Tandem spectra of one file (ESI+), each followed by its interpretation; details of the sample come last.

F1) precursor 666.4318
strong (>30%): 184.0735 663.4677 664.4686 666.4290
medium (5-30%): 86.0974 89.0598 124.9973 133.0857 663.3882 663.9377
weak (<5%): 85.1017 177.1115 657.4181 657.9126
Fragments with one fitting formula: 133.0857 C6H13O3+, 89.0598 C4H9O2+. Possible markers: 89.0598 (polyethylene glycol unit). No confident formula. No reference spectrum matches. Eluted at 379 s.

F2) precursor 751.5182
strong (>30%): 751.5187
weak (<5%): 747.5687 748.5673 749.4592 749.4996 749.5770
Composition C37H76NaO13+; not identified further. Another ion of the same compound would help confirm this. Eluted at 390 s.

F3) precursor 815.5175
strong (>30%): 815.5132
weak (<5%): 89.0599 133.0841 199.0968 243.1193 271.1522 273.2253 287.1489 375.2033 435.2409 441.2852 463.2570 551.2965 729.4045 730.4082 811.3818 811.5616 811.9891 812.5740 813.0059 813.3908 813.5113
Fragments with one fitting formula: 89.0599 C4H9O2+. Possible markers: 89.0599 (polyethylene glycol unit). No confident formula. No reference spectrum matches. Eluted at 376 s.

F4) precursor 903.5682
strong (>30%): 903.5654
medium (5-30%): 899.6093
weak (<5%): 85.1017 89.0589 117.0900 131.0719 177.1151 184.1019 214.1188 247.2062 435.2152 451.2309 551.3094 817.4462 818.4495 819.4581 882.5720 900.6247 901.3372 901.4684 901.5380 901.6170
Best ion formula, uncertain: C45H84NaO16+. Another ion of the same compound would help confirm this. Eluted at 375 s.

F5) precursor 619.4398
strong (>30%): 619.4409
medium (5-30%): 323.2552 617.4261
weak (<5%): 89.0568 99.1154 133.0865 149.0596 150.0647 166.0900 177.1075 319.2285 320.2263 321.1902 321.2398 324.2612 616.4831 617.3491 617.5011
Ion C31H64NaO10+, likely [M+Na]+ of C31H64O10; structure open. Another ion of the same compound would help confirm this. Estimated probability 0.71. Eluted at 386 s.
Annotated peaks: 133.0865 = C6H13O3+ | 149.0596 = C9H9O2+ | 321.1902 = C15H29O7+ | 323.2552 = C18H36NaO3+ | 619.4409 = C31H64NaO10+ (precursor)

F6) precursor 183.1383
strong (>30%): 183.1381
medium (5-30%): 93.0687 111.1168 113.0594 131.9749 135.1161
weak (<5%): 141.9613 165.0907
Ion C11H19O2+, likely [M+H]+ of C11H18O2; structure open. Estimated probability 0.71. Eluted at 377 s.
Chance of each structure for C11H18O2 [M+H]+: 11% 3-methyl-2-pentoxycyclopent-2-en-1-one, CCCCCOC1=C(C)CCC1=O | 4% 1-methyl-5-propan-2-yl-2,4-dioxabicyclo[3.2.2]non-6-ene, CC(C)C12C=CC(C)(CC1)OCO2 | 3% 6-hexyl-3,4-dihydropyran-2-one, CCCCCCC1=CCCC(=O)O1 | 82% not listed
Annotated peaks: 111.1168 = C8H15+ (loss of C3H4O2) | 113.0594 = C6H9O2+ (loss of C5H10) | 135.1161 = C10H15+ (loss of CH4O2) | 183.1381 = C11H19O2+ (precursor)

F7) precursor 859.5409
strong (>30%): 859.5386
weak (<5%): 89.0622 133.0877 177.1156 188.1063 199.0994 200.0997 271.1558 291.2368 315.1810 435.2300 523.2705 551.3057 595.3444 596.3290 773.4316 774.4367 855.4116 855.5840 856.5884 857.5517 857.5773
Best ion formula, uncertain: C43H80NaO15+. This scan alone may not settle the call. Eluted at 376 s.

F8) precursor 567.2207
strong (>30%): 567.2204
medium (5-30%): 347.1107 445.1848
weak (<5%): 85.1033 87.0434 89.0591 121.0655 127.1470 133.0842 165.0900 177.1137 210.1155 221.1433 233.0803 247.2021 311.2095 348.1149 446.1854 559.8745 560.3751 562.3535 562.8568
Tentatively 10-Deacetylbaccatin III, CC(=O)OC12COC1CC(O)C1(C)C(=O)C(O)C3=C(C)C(O)CC(O)(C(OC(=O)c4ccccc4)C21)C3(C)C (C29H36O10, [M+Na]+). Estimated probability 0.51. Eluted at 373 s.
Chance of each structure for C29H36O10 [M+Na]+: 51% 10-Deacetylbaccatin III, CC(=O)OC12COC1CC(O)C1(C)C(=O)C(O)C3=C(C)C(O)CC(O)(C(OC(=O)c4ccccc4)C21)C3(C)C | 5% C=C(C)C12OC3(C)OC1C1C(O)C(C)(O)C(O)C4(O)C(O)C(C)=CC4C1(O3)C(C)C2OC(=O)c1ccccc1 | 44% not listed
Annotated peaks: 87.0434 = C4H7O2+ | 89.0591 = C4H9O2+ | 121.0655 = C8H9O+ | 165.0900 = C10H13O2+ | 233.0803 = C13H13O4+ | 247.2021 = C15H28NaO+ | 347.1107 = C16H20NaO7+ | 445.1848 = C24H29O8+ | 567.2204 = C29H36NaO10+ (precursor)

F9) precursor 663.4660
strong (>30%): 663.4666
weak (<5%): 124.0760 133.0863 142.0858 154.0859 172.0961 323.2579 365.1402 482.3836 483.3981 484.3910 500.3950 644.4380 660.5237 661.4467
Best ion formula, uncertain: C33H68NaO11+. Another ion of the same compound would help confirm this. Eluted at 387 s.

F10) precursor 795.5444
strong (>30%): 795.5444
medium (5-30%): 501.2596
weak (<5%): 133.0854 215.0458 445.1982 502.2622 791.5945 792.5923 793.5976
Best ion formula, uncertain: C39H80NaO14+. Another ion of the same compound would help confirm this. Eluted at 394 s.

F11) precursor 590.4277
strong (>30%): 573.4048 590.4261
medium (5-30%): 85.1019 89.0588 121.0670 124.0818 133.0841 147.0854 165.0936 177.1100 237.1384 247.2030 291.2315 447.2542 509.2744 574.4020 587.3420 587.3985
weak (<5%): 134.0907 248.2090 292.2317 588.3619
Best ion formula, uncertain: C31H60NO9+. This scan alone may not settle the call. Eluted at 379 s.

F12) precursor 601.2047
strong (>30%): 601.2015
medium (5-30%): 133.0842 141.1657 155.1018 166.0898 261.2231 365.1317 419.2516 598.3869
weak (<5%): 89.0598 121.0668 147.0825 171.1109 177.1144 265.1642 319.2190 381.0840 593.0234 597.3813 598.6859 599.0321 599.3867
Best ion formula, uncertain: C32H34NaO10+. This scan alone may not settle the call. Eluted at 379 s.

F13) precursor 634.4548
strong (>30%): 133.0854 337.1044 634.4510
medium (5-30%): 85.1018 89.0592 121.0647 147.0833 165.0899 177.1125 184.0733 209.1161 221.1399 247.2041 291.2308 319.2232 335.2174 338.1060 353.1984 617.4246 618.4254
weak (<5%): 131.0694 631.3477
Best ion formula, uncertain: C33H64NO10+. This scan alone may not settle the call. Eluted at 379 s.

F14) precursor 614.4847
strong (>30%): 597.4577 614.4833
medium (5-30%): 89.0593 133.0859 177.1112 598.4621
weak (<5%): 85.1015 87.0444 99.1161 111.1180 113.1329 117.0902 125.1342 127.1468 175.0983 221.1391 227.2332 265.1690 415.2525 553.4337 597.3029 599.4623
[M+NH4]+ of C31H64O10; a weak lead is CCCCCCCCCCCCCOCCOCCOCCOCCOCCOCCOCCOCCOCCO or something close to it. Estimated probability 0.51. Eluted at 390 s.
Chance of each structure for C31H64O10 [M+NH4]+: 37% CCCCCCCCCCCCCOCCOCCOCCOCCOCCOCCOCCOCCOCCO | 6% CC(C)CCCCCCCCCCOCCOCCOCCOCCOCCOCCOCCOCCOCCO | 4% CCCCCCCCCCC(C)COCCOCCOCCOCCOCCOCCOCCOCCOCCO | 53% not listed
Annotated peaks: 85.1015 = C6H13+ | 87.0444 = C4H7O2+ | 89.0593 = C4H9O2+ | 99.1161 = C7H15+ | 113.1329 = C8H17+ | 117.0902 = C6H13O2+ | 133.0859 = C6H13O3+ | 177.1112 = C8H17O4+ | 221.1391 = C10H21O5+ | 415.2525 = C18H39O10+ | 597.4577 = C31H65O10+ (loss of NH3) | 614.4833 = C31H68NO10+ (precursor)

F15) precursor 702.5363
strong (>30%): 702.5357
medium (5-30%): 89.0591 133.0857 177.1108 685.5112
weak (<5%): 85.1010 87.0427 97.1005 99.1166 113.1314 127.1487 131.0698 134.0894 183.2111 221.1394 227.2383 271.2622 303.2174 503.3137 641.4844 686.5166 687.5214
[M+NH4]+ of C35H72O12; a weak lead is CCCCCCCCCCCCCOCCOCCOCCOCCOCCOCCOCCOCCOCCOCCOCCO or something close to it. Estimated probability 0.52. Eluted at 395 s.
Chance of each structure for C35H72O12 [M+NH4]+: 41% CCCCCCCCCCCCCOCCOCCOCCOCCOCCOCCOCCOCCOCCOCCOCCO | 7% CC(C)CCCCCCCCCCOCCOCCOCCOCCOCCOCCOCCOCCOCCOCCOCCO | 52% not listed
Annotated peaks: 85.1010 = C6H13+ | 89.0591 = C4H9O2+ | 97.1005 = C7H13+ | 99.1166 = C7H15+ | 113.1314 = C8H17+ | 127.1487 = C9H19+ | 131.0698 = C6H11O3+ | 133.0857 = C6H13O3+ | 183.2111 = C13H27+ | 271.2622 = C17H35O2+ | 303.2174 = C16H31O5+ | 641.4844 = C33H69O11+ (loss of C2H7NO) | 685.5112 = C35H73O12+ (loss of NH3) | 702.5357 = C35H76NO12+ (precursor)

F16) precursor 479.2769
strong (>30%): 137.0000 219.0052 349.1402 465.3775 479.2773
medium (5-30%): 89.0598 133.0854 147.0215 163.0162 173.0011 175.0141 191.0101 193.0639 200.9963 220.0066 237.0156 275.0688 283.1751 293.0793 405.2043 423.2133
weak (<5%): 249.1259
Losses from the precursor: C4H8 to 423.2133. Fragments with one fitting formula: 89.0598 C4H9O2+. No confident formula. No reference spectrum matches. Eluted at 394 s.

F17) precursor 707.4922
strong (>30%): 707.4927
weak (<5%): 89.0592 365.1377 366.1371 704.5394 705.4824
Best ion formula, uncertain: C35H72NaO12+. Another ion of the same compound would help confirm this. Eluted at 389 s.

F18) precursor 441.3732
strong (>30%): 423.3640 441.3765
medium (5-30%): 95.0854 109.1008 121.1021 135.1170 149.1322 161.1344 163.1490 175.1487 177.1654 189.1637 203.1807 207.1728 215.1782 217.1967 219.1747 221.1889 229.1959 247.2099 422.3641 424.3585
Fragments with one fitting formula: 149.1322 C11H17+, 135.1170 C10H15+, 109.1008 C8H13+, 95.0854 C7H11+. No confident formula. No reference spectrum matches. Eluted at 389 s.

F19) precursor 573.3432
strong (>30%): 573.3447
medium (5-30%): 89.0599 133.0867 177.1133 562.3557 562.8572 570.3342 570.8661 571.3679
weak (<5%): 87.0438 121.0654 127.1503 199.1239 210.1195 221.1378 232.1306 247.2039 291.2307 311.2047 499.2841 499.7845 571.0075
Fragments with one fitting formula: 89.0599 C4H9O2+, 87.0438 C4H7O2+. Possible markers: 89.0599 (polyethylene glycol unit). No confident formula. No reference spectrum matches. Eluted at 373 s.

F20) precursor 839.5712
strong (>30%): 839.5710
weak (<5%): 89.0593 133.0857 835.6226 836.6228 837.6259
Fragments with one fitting formula: 133.0857 C6H13O3+, 89.0593 C4H9O2+. Possible markers: 133.0857 (polyethylene glycol unit), 89.0593 (polyethylene glycol unit). No confident formula. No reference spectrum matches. Eluted at 393 s.

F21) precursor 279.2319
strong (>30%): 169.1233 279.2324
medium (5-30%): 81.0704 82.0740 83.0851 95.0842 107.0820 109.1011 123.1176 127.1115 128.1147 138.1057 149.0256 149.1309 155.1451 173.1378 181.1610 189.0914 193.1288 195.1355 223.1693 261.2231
Composition C18H31O2+; not identified further. Eluted at 374 s.

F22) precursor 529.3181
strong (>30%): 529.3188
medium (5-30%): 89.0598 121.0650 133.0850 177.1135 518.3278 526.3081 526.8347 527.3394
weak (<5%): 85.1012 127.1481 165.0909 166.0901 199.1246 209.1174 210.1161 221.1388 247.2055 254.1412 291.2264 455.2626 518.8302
Fragments with one fitting formula: 127.1481 C9H19+, 121.0650 C8H9O+, 89.0598 C4H9O2+, 85.1012 C6H13+. Possible markers: 89.0598 (polyethylene glycol unit). No confident formula. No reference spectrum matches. Eluted at 373 s.

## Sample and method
Species: Homo sapiens
Mass spectrometer: maXis
Material: feces
Data set: Danone fermentation study
MassIVE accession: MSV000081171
